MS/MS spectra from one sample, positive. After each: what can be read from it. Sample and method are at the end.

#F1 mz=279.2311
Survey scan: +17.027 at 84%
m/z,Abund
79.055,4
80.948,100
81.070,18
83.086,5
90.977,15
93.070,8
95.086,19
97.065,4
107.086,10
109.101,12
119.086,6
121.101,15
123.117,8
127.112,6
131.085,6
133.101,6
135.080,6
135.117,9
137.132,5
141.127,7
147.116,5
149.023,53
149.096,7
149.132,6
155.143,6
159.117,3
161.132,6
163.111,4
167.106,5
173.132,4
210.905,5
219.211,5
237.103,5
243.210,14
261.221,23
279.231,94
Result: Ion formula C18H31O2+; adduct and structure open. Observed at 64 s. CE 25.

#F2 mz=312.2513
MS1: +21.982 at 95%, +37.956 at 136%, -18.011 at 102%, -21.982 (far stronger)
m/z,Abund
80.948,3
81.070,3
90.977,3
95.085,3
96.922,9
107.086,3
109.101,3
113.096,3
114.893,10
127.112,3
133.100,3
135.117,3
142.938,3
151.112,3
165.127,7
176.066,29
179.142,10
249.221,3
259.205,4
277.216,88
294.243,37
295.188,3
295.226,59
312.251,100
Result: Mass differences fit NH3 to 295.226, H2O to 294.243, H2O + NH3 to 277.216. Small ions: 165.127 C11H17O+. Observed at 64 s. CE 25.

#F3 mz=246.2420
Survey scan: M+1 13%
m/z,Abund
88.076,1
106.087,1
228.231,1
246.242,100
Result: Ion formula C14H32NO2+; adduct and structure open. Confidence 1.00. Observed at 64 s. CE 25.

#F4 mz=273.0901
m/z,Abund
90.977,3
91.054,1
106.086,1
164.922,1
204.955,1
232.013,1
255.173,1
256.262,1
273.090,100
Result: Small ions: 106.086 C4H12NO2+, 91.054 C7H7+. Possible markers: 91.054 (benzyl or tropylium). Observed at 65 s. CE 25.

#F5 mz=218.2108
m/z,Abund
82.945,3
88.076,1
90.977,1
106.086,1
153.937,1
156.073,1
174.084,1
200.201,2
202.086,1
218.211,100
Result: Ion formula C12H28NO2+; adduct and structure open. A better scan would help confirm this. The spectrum may be mixed. Observed at 65 s. CE 25.

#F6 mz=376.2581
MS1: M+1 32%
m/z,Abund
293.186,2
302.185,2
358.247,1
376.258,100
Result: Ion formula probably C21H34N3O3+. Observed at 66 s. CE 25.

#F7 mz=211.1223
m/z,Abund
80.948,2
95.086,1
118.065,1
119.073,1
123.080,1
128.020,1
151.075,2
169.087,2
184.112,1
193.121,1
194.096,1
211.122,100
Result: Ion formula probably C14H15N2+. Observed at 67 s. CE 25.

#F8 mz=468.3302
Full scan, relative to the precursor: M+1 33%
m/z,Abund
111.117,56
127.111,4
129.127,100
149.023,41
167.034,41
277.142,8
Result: Likely formula C26H42O6 ([M+NH4]+, ion C26H46NO6+). Confidence 0.86. Observed at 69 s. CE 25.
Annotated peaks: m/z 111.117 C8H15+; m/z 127.111 C8H15O+; m/z 129.127 C8H17O+; m/z 149.023 C8H5O3+; m/z 167.034 C8H7O4+
Structure candidates for C26H42O6 [M+NH4]+, most likely first: O=C(OCCCCCCCCO)c1ccc(C(=O)OCCCCCCCCCCO)cc1 (in silico) 0.15; O=C(OCCCCCCCCO)c1ccccc1C(=O)OCCCCCCCCCCO (in silico) 0.03; something else 0.82

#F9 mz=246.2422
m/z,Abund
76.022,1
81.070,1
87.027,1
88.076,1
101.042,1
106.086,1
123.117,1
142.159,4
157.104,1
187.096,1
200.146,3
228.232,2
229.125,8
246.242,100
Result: Ion formula C14H32NO2+; adduct and structure open. A better scan would help confirm this. Observed at 70 s. CE 25.

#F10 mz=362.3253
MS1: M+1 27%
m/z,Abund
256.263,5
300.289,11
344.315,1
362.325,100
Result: Likely formula C20H43NO4 ([M+H]+, ion C20H44NO4+). Likely class: Organonitrogen compounds. Confidence 0.87. Observed at 70 s. CE 25.
Annotated peaks: m/z 256.263 C16H34NO+; m/z 300.289 C18H38NO2+ (loss of C2H6O2); m/z 362.325 C20H44NO4+ (precursor)
Structure candidates for C20H43NO4 [M+H]+, most likely first: CCCCCCCCCCCCN(CCOCCO)CCOCCO 0.36; something else 0.64

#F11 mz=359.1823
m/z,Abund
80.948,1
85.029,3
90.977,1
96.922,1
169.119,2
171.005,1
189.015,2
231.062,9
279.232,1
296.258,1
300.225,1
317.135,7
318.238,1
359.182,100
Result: Ion formula probably C19H28NaO5+. A better scan would help confirm this. Confidence 0.87. Observed at 71 s. CE 25.
Annotated peaks: m/z 85.029 C4H5O2+; m/z 169.119 C8H18NaO2+; m/z 189.015 C8H6NaO4+; m/z 231.062 C11H12NaO4+; m/z 359.182 C19H28NaO5+ (precursor)
Structure candidates for C19H28O5 [M+Na]+, most likely first: CCCOC(=O)c1ccccc1C(=O)OCCCCCCCCO (in silico) 0.12; CCCOC(=O)c1ccccc1C(=O)OCCCCC(O)CCC (in silico) 0.04; something else 0.84

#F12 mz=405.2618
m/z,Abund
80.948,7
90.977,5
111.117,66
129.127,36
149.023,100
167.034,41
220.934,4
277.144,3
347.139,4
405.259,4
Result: Ion formula probably C24H37O5+. A better scan would help confirm this. Confidence 0.88. Observed at 72 s. CE 25.
Annotated peaks: m/z 111.117 C8H15+; m/z 129.127 C8H17O+; m/z 149.023 C8H5O3+; m/z 167.034 C8H7O4+

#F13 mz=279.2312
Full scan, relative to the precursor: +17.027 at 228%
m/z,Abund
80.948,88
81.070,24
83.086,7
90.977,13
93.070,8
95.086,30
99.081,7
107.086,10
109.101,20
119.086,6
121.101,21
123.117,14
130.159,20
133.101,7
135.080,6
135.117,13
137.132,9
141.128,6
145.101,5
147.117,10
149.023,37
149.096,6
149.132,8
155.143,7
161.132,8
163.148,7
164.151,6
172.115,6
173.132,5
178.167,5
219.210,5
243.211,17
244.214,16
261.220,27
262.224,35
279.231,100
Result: Ion formula C18H31O2+; adduct and structure open. Observed at 73 s. CE 25.

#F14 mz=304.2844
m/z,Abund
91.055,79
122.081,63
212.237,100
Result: Likely formula C17H37NO3 ([M+H]+, ion C17H38NO3+). Confidence 0.81. The spectrum may be mixed. Observed at 73 s. CE 25.
Annotated peaks: m/z 91.055 C7H7+; m/z 122.081 C4H12NO3+; m/z 212.237 C14H30N+ (loss of C3H8O3)
Structure candidates, most likely first: CCCCCCCCCCCCCNCC(O)C(O)CO as [M+H]+ (in silico) 0.14; 2,3-dihydroxypropoxy-dodecyl-dimethylazanium, CCCCCCCCCCCC[N+](C)(C)OCC(O)CO as [M]+ 0.04; something else 0.82

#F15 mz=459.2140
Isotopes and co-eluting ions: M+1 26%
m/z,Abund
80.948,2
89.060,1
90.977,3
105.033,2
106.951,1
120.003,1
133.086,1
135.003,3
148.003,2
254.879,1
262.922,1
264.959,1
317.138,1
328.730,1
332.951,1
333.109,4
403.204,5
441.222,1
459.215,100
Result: Ion formula probably C24H36KO6+. This ion alone may not settle the call. Observed at 74 s. CE 25.

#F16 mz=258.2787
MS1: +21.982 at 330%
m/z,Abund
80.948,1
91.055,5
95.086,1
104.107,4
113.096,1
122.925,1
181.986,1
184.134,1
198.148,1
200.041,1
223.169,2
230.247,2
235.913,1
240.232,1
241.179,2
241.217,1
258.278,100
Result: Ion formula probably C16H36NO+. Observed at 74 s. CE 25.

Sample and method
Organism: Homo sapiens
Mass spectrometer: ABI Sciex 6600 TripleTOF
Material: Cultured cells
Strain: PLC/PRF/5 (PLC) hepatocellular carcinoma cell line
Genotype: wild type
Run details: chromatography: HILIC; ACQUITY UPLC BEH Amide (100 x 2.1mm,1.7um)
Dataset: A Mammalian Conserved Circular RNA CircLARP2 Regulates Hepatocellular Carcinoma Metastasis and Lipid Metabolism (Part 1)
